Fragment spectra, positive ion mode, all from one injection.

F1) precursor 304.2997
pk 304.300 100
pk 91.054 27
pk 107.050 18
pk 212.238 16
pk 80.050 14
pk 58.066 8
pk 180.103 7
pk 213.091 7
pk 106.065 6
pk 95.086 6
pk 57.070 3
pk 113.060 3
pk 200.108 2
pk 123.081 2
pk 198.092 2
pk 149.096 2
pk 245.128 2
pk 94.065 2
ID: Tentatively Benzododecinium, CCCCCCCCCCCC[N+](C)(C)Cc1ccccc1 or a related isomer (C21H38N, [M]+). Confidence 0.57. Observed at 6.2 min.
Annotated peaks: 304.300 C21H38N+ (precursor); 212.238 C14H30N+ (C7H8 lost); 106.065 C7H8N+; 95.086 C7H11+; 94.065 C6H8N+; 91.054 C7H7+; 80.050 C5H6N+; 58.066 C3H8N+; 57.070 C4H9+
Chance of each structure for C21H38N [M]+: 57% Benzododecinium, CCCCCCCCCCCC[N+](C)(C)Cc1ccccc1; 43% not listed

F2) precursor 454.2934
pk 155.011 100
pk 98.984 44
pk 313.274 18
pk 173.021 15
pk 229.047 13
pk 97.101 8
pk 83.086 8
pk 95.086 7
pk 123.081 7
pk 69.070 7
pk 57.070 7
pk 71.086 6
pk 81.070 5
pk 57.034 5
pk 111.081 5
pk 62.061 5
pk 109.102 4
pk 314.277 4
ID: The ion is C21H45NO7P+. Class: Glycerophospholipids. A better scan would help confirm this. Confidence 0.98. Observed at 5.1 min.
Annotated peaks: 313.274 C19H37O3+; 229.047 C6H14O7P+; 173.021 C3H10O6P+; 155.011 C3H8O5P+; 123.081 C8H11O+; 111.081 C7H11O+; 109.102 C8H13+; 98.984 H4O4P+; 97.101 C7H13+; 95.086 C7H11+; 83.086 C6H11+; 81.070 C6H9+; 71.086 C5H11+; 69.070 C5H9+; 62.061 C2H8NO+; 57.070 C4H9+; 57.034 C3H5O+

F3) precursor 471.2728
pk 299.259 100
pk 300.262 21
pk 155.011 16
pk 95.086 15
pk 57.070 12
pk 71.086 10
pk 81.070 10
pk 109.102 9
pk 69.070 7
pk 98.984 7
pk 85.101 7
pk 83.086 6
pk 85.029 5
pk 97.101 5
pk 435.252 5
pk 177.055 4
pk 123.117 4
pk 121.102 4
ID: Likely the lipid LPG 15:0 (C21H43O9P, [M+H]+). Confidence 0.90. Observed at 5.1 min.
Annotated peaks: 435.252 C21H40O7P+ (2 H2O lost); 299.259 C18H35O3+; 177.055 C10H9O3+; 155.011 C3H8O5P+; 123.117 C9H15+; 121.102 C9H13+; 109.102 C8H13+; 98.984 H4O4P+; 97.101 C7H13+; 95.086 C7H11+; 85.101 C6H13+; 85.029 C4H5O2+; 83.086 C6H11+; 81.070 C6H9+; 71.086 C5H11+; 69.070 C5H9+; 57.070 C4H9+

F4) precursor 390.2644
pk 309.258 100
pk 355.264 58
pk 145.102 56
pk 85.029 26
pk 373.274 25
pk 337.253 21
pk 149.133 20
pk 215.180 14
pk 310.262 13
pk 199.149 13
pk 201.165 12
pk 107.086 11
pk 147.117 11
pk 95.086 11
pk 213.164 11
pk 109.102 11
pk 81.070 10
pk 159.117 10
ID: By mass alone: 159.117 C12H15+, 149.133 C11H17+, 147.117 C11H15+, 145.102 C11H13+, 109.102 C8H13+, 107.086 C8H11+, 95.086 C7H11+, 85.029 C4H5O2+, 81.070 C6H9+. Observed at 4.7 min.

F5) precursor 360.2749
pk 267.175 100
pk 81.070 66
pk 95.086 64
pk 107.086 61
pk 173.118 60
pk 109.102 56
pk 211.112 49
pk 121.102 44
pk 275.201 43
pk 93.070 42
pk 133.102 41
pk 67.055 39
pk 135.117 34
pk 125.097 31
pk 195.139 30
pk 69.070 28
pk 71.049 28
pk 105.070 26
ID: C19H38NO5+; most likely C19H34O5 as [M+NH4]+. No structure assigned. Confidence 0.88. Observed at 4.2 min.
Annotated peaks: 275.201 C18H27O2+ (CH11NO3 lost); 195.139 C12H19O2+; 173.118 C9H17O3+; 135.117 C10H15+; 133.102 C10H13+; 125.097 C8H13O+; 121.102 C9H13+; 109.102 C8H13+; 107.086 C8H11+; 105.070 C8H9+; 95.086 C7H11+; 93.070 C7H9+; 81.070 C6H9+; 71.049 C4H7O+; 69.070 C5H9+; 67.055 C5H7+

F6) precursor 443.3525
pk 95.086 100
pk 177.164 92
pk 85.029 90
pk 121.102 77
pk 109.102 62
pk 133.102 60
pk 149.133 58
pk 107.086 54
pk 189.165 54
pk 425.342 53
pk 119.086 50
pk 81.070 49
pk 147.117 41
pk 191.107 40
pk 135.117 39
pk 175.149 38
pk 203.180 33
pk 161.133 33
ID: C29H47O3+; most likely C29H46O3 as [M+H]+. No structure assigned. Confidence 0.86. Observed at 4.9 min.
Annotated peaks: 425.342 C29H45O2+ (H2O lost); 203.180 C15H23+; 191.107 C12H15O2+; 189.165 C14H21+; 177.164 C13H21+; 175.149 C13H19+; 161.133 C12H17+; 149.133 C11H17+; 147.117 C11H15+; 135.117 C10H15+; 133.102 C10H13+; 121.102 C9H13+; 119.086 C9H11+; 109.102 C8H13+; 107.086 C8H11+; 95.086 C7H11+; 85.029 C4H5O2+; 81.070 C6H9+

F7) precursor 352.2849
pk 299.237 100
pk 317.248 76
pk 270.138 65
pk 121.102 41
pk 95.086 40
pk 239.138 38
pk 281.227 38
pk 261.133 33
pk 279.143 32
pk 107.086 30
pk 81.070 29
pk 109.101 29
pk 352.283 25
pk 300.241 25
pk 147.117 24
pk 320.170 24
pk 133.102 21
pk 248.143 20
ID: C21H38NO3+; most likely C21H34O3 as [M+NH4]+. No structure assigned. Confidence 0.86. Observed at 4.7 min.
Annotated peaks: 352.283 C21H38NO3+ (precursor); 317.248 C21H33O2+ (H2O + NH3 lost); 299.237 C21H31O+ (2 H2O + NH3 lost); 281.227 C21H29+ (H9NO3 lost); 147.117 C11H15+; 133.102 C10H13+; 121.102 C9H13+; 109.101 C8H13+; 107.086 C8H11+; 95.086 C7H11+; 81.070 C6H9+
Chance of each structure for C21H34O3 [M+NH4]+: 27% CC(=O)C1CCC2C3CC(O)C4CC(O)CCC4(C)C3CCC12C; 20% 5alpha-pregnan-3alpha,11beta-diol-20-one, CC(=O)C1CCC2C3CCC4CC(O)CCC4(C)C3C(O)CC12C; 10% 3alpha,12alpha-Dihydroxy-5beta-pregnan-20-one, CC(=O)C1CCC2C3CCC4CC(O)CCC4(C)C3CC(O)C12C; 6% CC(=O)C1CCC2C3CCC4CC(O)(O)CCC4(C)C3CCC12C; 5% 3beta,14beta-dihydroxy-5beta-pregnane-20-one, CC(=O)C1CCC2(O)C3CCC4CC(O)CCC4(C)C3CCC12C; 32% not listed

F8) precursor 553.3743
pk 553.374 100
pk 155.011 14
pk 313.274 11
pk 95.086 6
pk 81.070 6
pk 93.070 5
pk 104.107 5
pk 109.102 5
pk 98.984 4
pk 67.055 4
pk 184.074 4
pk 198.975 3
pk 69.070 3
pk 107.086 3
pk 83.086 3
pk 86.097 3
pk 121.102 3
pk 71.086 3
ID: By mass alone: 121.102 C9H13+, 109.102 C8H13+, 107.086 C8H11+, 104.107 C5H14NO+, 95.086 C7H11+, 93.070 C7H9+, 86.097 C5H12N+, 83.086 C6H11+, 81.070 C6H9+, 71.086 C5H11+, 69.070 C5H9+, 67.055 C5H7+. Possible markers: 104.107 (choline). Observed at 5.1 min.

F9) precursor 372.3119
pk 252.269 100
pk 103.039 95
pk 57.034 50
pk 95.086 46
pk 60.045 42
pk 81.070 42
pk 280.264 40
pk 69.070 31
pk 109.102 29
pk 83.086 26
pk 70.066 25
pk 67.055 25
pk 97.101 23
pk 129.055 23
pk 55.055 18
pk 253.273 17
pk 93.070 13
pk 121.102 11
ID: Best ion formula, uncertain: C21H42NO4+. Confidence 0.59. Observed at 5.8 min.
Annotated peaks: 280.264 C18H34NO+ (C3H8O3 lost); 252.269 C17H34N+; 129.055 C6H9O3+; 121.102 C9H13+; 109.102 C8H13+; 103.039 C4H7O3+; 97.101 C7H13+; 95.086 C7H11+; 93.070 C7H9+; 83.086 C6H11+; 81.070 C6H9+; 70.066 C4H8N+; 69.070 C5H9+; 67.055 C5H7+; 60.045 C2H6NO+; 57.034 C3H5O+; 55.055 C4H7+

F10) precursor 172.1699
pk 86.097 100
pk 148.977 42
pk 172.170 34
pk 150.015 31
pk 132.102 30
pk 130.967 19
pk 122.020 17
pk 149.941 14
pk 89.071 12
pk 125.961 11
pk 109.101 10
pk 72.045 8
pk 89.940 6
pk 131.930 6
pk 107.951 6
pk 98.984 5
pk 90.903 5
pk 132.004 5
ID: C10H22NO+; most likely C10H21NO as [M+H]+. No structure assigned. Much of the strong signal is not assigned to this ion. Observed at 4.1 min.

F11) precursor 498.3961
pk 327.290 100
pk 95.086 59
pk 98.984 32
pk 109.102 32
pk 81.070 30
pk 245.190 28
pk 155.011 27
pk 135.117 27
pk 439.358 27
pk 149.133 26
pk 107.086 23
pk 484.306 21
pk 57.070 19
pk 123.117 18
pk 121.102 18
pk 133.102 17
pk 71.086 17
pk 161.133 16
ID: By mass alone: 161.133 C12H17+, 149.133 C11H17+, 135.117 C10H15+, 133.102 C10H13+, 123.117 C9H15+, 121.102 C9H13+, 109.102 C8H13+, 107.086 C8H11+, 95.086 C7H11+, 81.070 C6H9+, 71.086 C5H11+, 57.070 C4H9+. Observed at 5.6 min.

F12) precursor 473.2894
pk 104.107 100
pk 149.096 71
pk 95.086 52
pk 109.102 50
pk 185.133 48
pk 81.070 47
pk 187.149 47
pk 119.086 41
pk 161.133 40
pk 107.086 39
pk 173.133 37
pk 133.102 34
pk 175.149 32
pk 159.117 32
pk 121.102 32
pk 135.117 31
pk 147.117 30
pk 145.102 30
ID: By mass alone: 173.133 C13H17+, 161.133 C12H17+, 159.117 C12H15+, 149.096 C10H13O+, 147.117 C11H15+, 145.102 C11H13+, 135.117 C10H15+, 133.102 C10H13+, 121.102 C9H13+, 119.086 C9H11+, 109.102 C8H13+, 107.086 C8H11+, 104.107 C5H14NO+, 95.086 C7H11+, 81.070 C6H9+. Possible markers: 104.107 (choline). Observed at 4.5 min.

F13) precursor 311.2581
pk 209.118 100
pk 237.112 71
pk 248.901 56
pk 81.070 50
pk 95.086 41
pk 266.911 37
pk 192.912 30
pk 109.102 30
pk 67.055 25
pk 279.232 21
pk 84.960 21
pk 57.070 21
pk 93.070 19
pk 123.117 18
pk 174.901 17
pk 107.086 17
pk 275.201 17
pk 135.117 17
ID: The ion is C19H35O3+. Much of the strong signal is not assigned to this ion. Observed at 4.5 min.

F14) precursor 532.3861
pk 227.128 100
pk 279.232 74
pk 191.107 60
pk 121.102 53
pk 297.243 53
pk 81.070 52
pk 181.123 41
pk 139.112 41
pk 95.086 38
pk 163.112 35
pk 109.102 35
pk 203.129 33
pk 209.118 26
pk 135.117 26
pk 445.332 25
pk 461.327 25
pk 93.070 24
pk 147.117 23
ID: Ranked ion formulas (unconfirmed): C28H54NO8+ (100% of fragment height). Under C28H54NO8+: peaks explained: 461.327 C28H45O5+, 297.243 C18H33O3+, 279.232 C18H31O2+, 227.128 C12H19O4+, 209.118 C12H17O3+, 203.129 C10H19O4+, 191.107 C12H15O2+, 181.123 C11H17O2+, 163.112 C11H15O+, 147.117 C11H15+, 139.112 C9H15O+, 135.117 C10H15+, 121.102 C9H13+, 109.102 C8H13+, 95.086 C7H11+, 93.070 C7H9+, 81.070 C6H9+. Observed at 5.0 min.

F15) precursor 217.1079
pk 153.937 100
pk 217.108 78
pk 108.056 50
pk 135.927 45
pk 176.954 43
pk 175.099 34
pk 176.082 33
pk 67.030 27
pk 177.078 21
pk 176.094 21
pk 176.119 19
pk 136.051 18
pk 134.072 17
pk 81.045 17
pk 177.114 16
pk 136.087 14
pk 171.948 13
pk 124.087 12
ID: Mass differences fit C2H2O to 175.099. By mass alone: 136.087 C7H10N3+, 134.072 C7H8N3+, 124.087 C6H10N3+, 108.056 C5H6N3+, 81.045 C4H5N2+, 67.030 C3H3N2+. Observed at 7.5 min.

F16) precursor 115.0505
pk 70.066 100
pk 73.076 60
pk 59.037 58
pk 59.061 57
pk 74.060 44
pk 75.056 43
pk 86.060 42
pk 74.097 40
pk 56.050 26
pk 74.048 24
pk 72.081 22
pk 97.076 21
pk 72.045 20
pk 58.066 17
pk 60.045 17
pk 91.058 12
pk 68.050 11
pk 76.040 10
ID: Best ion formula, uncertain: C4H7N2O2+. The call may need more than this one scan. Observed at 7.5 min.

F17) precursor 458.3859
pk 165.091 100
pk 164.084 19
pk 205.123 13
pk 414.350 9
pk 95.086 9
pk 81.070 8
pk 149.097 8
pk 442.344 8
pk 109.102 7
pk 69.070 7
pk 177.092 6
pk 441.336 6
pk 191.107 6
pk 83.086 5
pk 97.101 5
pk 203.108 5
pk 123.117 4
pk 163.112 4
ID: By mass alone: 149.097 C10H13O+, 109.102 C8H13+, 95.086 C7H11+, 83.086 C6H11+, 81.070 C6H9+, 69.070 C5H9+. Ranked ion formulas (unconfirmed): C26H52NO5+ (83% of fragment height). Observed at 5.8 min.

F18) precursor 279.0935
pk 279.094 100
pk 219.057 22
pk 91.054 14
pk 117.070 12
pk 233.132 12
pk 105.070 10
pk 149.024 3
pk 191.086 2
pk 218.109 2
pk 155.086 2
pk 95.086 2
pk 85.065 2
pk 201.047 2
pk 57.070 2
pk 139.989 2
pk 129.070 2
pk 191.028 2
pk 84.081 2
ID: Best ion formula, uncertain: C18H16OP+. Observed at 7.1 min.

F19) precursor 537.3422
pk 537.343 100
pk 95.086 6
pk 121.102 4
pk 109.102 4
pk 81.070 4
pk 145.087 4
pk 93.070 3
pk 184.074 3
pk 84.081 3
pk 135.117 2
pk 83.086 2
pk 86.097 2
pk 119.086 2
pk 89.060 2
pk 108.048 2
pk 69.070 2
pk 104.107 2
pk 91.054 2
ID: By mass alone: 145.087 C7H13O3+, 135.117 C10H15+, 121.102 C9H13+, 119.086 C9H11+, 109.102 C8H13+, 104.107 C5H14NO+, 95.086 C7H11+, 93.070 C7H9+, 91.054 C7H7+, 89.060 C4H9O2+, 86.097 C5H12N+, 84.081 C5H10N+, 83.086 C6H11+, 81.070 C6H9+, 69.070 C5H9+. Possible markers: 104.107 (choline), 91.054 (benzyl or tropylium), 89.060 (polyethylene glycol unit). Observed at 5.0 min.

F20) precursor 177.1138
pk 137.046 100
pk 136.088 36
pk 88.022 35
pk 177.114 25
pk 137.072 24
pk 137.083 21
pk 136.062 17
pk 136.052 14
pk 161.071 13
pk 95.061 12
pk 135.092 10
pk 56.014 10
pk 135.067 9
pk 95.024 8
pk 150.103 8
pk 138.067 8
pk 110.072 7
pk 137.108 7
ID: Best ion formula, uncertain: C9H13N4+. This ion alone may not settle the call. Much of the strong signal is not assigned to this ion. Observed at 6.6 min.

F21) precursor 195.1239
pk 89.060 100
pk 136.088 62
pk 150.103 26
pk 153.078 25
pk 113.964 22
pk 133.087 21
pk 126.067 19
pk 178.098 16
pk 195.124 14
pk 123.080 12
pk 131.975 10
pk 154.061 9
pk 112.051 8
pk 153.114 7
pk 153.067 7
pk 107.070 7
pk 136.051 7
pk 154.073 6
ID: The ion is C9H15N4O+. This ion alone may not settle the call. Confidence 0.92. Observed at 5.9 min.
Annotated peaks: 195.124 C9H15N4O+ (precursor); 178.098 C9H12N3O+ (NH3 lost); 153.114 C7H13N4+ (C2H2O lost); 153.078 C6H9N4O+ (C3H6 lost); 150.103 C8H12N3+ (CH3NO lost); 136.088 C7H10N3+ (C2H5NO lost); 136.051 C6H6N3O+ (C3H9N lost); 126.067 C5H8N3O+ (C4H7N lost); 123.080 C6H9N3+•; 112.051 C4H6N3O+ (C5H9N lost)

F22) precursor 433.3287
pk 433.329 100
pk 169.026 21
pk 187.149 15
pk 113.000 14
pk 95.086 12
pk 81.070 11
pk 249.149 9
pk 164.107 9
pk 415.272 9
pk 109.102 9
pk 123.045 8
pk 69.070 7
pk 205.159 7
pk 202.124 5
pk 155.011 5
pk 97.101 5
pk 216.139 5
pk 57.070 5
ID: By mass alone: 164.107 C10H14NO+, 123.045 C7H7O2+, 109.102 C8H13+, 97.101 C7H13+, 95.086 C7H11+, 81.070 C6H9+, 69.070 C5H9+, 57.070 C4H9+. Observed at 5.5 min.

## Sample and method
Organism: Mus musculus
Instrument: Q Exactive
Material: feces
Project: ApoE hypoxia additional mice for 3D mouse manuscript
